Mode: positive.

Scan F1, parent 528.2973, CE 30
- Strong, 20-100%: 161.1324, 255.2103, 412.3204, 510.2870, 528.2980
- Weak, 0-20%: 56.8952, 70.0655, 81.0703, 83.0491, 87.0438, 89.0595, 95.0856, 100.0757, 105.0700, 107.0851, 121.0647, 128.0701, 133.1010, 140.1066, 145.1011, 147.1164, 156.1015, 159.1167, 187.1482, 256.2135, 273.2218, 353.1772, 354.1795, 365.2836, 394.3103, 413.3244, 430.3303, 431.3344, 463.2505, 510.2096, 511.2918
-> Mass differences fit H2O to 510.2870. Low-mass fragments fit 161.1324 C12H17+, 156.1015 C8H14NO2+, 147.1164 C11H15+, 145.1011 C11H13+, 128.0701 C6H10NO2+, 100.0757 C5H10NO+, 87.0438 C4H7O2+. Elutes at 8.6 min.

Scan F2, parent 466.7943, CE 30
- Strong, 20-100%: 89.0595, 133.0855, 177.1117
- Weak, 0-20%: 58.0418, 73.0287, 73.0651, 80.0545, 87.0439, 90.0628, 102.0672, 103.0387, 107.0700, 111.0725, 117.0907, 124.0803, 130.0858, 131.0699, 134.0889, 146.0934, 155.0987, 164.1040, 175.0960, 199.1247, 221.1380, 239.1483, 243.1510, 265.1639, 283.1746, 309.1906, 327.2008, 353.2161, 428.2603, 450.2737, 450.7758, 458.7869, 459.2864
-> Low-mass fragments fit 89.0595 C4H9O2+, 87.0439 C4H7O2+, 73.0287 C3H5O2+. The spectrum may be mixed. Elutes at 8.4 min.

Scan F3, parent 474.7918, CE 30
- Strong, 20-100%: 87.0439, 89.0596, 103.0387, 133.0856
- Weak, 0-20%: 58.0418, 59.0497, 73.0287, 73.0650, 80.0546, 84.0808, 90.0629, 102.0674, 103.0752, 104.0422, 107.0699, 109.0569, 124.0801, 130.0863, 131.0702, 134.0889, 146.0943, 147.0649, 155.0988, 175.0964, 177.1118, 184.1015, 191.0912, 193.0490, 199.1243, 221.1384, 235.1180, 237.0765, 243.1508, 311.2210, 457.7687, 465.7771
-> Low-mass fragments fit 147.0649 C6H11O4+, 131.0702 C6H11O3+, 103.0752 C5H11O2+, 103.0387 C4H7O3+, 89.0596 C4H9O2+, 87.0439 C4H7O2+, 73.0287 C3H5O2+, 59.0497 C3H7O+. The spectrum may be mixed. Elutes at 8.6 min.

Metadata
Mass spectrometer: Thermo Scientific Q Exactive Plus
MassIVE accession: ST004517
